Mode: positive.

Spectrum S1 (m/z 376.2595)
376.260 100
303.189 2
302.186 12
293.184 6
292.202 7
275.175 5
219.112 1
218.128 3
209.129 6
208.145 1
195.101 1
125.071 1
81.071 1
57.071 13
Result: Likely CC(C)(C)C(=O)Nc1cc(NC(=O)C(C)(C)C)cc(NC(=O)C(C)(C)C)c1 (C21H33N3O3, [M+H]+). Elutes at 141 s.

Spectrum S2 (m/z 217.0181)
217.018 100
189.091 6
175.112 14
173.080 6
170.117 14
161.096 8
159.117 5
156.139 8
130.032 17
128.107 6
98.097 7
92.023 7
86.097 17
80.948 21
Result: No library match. No confident formula. Elutes at 141 s.

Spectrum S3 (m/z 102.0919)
102.092 31 C5H12NO+ precursor
92.023 11
84.089 15
74.097 80 C4H12N+ loss of CO
72.082 11 C4H10N+ loss of CH2O
61.029 78
60.082 10 C3H10N+ loss of C2H2O
60.053 10
60.045 38 C2H6NO+ loss of C3H6
59.050 100 C3H7O+ loss of C2H5N
58.066 32 C3H8N+ loss of C2H4O
53.003 37
Result: Ion formula probably C5H12NO+. Confidence 0.90. Elutes at 141 s.

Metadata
Sample origin: Homo sapiens
Instrument: Q-Exactive MS
Study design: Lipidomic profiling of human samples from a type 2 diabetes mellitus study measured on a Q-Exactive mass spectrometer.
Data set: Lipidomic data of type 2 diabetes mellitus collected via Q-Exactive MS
Tags: metabolomics
Accession: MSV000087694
